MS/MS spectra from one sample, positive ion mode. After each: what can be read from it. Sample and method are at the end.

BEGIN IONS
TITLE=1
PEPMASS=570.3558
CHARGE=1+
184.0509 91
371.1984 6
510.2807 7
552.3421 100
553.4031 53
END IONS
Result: Best ion formula, uncertain: C30H53NO7P+. A better scan would help confirm this. RT = 428 s

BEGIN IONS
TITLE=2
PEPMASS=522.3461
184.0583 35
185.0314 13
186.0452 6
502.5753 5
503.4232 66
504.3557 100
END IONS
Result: Ion formula C26H51NO7P+; adduct and structure open. What was isolated is the M+2 isotope of that ion. RT = 411 s

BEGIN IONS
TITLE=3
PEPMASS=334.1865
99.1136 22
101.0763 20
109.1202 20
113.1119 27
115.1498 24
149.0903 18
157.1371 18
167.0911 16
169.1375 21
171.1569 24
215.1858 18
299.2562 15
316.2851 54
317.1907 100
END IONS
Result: Ion formula C15H28NO7+; adduct and structure open. A better scan would help confirm this. Much of the strong signal is not assigned to this ion. RT = 425 s

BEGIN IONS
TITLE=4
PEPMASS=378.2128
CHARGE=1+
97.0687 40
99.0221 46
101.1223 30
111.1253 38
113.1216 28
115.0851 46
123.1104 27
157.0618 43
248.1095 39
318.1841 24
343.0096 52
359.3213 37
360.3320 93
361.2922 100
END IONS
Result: Best ion formula, uncertain: C17H32NO8+. A better scan would help confirm this. Much of the strong signal is not assigned to this ion. RT = 424 s

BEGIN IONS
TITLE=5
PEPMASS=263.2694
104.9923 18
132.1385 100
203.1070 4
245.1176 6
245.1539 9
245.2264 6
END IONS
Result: Best ion formula, uncertain: C14H35N2O2+. Confidence 0.74. RT = 432 s.
Peaks: 132.1385 C7H18NO+ (C7H17NO lost)

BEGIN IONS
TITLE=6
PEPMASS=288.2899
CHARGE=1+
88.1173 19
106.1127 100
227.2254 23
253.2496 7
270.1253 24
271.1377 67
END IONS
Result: Best ion formula, uncertain: C17H38NO2+. Much of the strong signal is not assigned to this ion. RT = 434 s

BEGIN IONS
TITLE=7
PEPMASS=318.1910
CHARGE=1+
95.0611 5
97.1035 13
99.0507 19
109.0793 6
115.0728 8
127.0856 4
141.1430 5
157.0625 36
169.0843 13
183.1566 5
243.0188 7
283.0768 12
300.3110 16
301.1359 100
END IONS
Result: Ion formula C15H28NO6+; adduct and structure open. A better scan would help confirm this. Much of the strong signal is not assigned to this ion. RT = 428 s

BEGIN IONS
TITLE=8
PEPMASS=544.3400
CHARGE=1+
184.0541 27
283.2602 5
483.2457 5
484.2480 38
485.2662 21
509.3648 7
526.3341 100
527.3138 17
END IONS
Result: Ion formula C28H51NO7P+; adduct and structure open. A better scan would help confirm this. RT = 418 s

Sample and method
Organism: Homo sapiens
Instrument: LTQ Velos ETD
Clinical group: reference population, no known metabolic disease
Material: blood plasma
Method: LC-MS/MS lipidomics positive mode
Study: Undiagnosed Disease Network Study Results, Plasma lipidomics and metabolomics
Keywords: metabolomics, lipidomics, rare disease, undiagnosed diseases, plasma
